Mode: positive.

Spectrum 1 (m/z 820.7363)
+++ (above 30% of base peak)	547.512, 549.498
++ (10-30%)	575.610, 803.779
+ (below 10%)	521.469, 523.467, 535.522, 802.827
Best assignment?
Best ion formula, uncertain: C51H98NO6+. Retention time: 27.6 min.

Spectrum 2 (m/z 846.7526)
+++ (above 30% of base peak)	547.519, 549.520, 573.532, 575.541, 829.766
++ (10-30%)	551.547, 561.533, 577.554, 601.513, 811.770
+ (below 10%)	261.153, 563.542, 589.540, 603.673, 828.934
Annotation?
Best ion formula, uncertain: C53H100NO6+. This scan alone may not settle the call. Retention time: 27.6 min.

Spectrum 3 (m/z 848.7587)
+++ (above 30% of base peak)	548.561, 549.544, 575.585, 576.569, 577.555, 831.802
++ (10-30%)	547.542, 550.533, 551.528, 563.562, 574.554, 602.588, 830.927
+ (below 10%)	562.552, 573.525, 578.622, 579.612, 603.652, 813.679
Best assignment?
Best ion formula, uncertain: C53H100NO6+. What was isolated is the M+2 isotope of that ion. Retention time: 27.5 min.

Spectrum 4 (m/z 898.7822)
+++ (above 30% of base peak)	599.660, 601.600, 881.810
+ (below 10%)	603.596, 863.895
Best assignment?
Composition C57H104NO6+; not identified further. This scan alone may not settle the call. Retention time: 27.5 min.

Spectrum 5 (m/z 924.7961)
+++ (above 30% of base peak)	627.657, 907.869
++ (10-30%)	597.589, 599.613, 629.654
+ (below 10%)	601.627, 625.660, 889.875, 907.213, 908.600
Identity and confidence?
Best ion formula, uncertain: C59H106NO6+. This scan alone may not settle the call. Much of the strong signal is not assigned to this ion. Retention time: 27.6 min.

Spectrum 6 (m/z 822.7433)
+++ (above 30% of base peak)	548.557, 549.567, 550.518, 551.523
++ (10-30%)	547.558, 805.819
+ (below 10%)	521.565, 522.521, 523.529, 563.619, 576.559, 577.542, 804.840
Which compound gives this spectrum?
Composition C51H98NO6+; not identified further. What was isolated is the M+2 isotope of that ion. Retention time: 27.5 min.

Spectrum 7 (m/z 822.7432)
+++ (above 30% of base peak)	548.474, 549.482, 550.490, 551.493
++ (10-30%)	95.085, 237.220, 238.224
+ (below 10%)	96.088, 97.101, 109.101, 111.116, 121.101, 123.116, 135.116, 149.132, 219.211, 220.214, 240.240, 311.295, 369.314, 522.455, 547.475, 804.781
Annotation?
Fragments with one fitting formula: 135.116 C10H15+, 123.116 C9H15+, 121.101 C9H13+, 111.116 C8H15+, 109.101 C8H13+, 97.101 C7H13+, 95.085 C7H11+. Retention time: 27.4 min.

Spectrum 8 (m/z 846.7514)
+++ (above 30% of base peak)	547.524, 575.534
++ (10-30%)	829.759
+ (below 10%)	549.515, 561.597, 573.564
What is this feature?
Composition C53H100NO6+; not identified further. This scan alone may not settle the call. Much of the strong signal is not assigned to this ion. Retention time: 27.4 min.

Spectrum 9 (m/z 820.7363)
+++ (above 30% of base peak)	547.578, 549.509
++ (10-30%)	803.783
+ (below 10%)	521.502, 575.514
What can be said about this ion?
Best ion formula, uncertain: C51H98NO6+. This scan alone may not settle the call. Retention time: 27.4 min.

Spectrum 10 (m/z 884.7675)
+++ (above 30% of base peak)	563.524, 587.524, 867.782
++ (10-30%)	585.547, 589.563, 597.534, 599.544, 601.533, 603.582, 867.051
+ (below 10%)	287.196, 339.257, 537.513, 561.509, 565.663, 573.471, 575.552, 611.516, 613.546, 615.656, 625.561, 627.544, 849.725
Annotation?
Best ion formula, uncertain: C56H102NO6+. Retention time: 27.5 min.

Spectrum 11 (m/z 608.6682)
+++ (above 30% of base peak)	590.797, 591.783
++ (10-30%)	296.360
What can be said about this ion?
Best ion formula, uncertain: C41H86NO+. This scan alone may not settle the call. Retention time: 27.4 min.

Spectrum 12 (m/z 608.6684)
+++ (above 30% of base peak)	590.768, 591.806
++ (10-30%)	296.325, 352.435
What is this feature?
Best ion formula, uncertain: C41H86NO+. This scan alone may not settle the call. Retention time: 27.6 min.

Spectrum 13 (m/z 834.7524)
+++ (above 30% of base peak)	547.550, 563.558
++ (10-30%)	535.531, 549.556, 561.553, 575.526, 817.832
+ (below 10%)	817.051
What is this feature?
Best ion formula, uncertain: C52H100NO6+. This scan alone may not settle the call. Retention time: 27.5 min.

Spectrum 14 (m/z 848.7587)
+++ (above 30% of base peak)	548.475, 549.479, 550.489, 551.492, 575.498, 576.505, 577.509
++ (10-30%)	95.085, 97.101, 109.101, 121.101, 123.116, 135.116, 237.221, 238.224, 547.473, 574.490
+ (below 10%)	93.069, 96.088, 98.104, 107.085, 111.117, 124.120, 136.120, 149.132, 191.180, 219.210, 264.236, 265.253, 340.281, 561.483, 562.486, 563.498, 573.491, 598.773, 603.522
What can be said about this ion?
Best ion formula, uncertain: C53H100NO6+. What was isolated is the M+2 isotope of that ion. Retention time: 27.5 min.

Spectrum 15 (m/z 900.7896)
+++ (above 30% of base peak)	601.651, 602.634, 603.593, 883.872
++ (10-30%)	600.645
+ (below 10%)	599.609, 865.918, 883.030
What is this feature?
Composition C57H104NO6+; not identified further. What was isolated is the M+2 isotope of that ion. Retention time: 27.5 min.

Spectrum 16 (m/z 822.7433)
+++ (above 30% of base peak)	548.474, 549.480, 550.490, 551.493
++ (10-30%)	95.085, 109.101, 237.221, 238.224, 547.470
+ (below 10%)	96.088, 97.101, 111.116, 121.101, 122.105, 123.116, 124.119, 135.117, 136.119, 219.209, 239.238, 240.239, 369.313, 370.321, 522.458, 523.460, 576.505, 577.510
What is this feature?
Best ion formula, uncertain: C51H98NO6+. What was isolated is the M+2 isotope of that ion. Retention time: 27.5 min.

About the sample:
Source given for the study: soil microbial community
Instrument: LTQ Orbitrap Velos Pro
This injection: material: arid grassland soil; method: LC-MS/MS positive mode, reversed-phase lipidomics; treatment: rewetting with water to 19% gravimetric water; time: 180 min after wet-up
Dataset: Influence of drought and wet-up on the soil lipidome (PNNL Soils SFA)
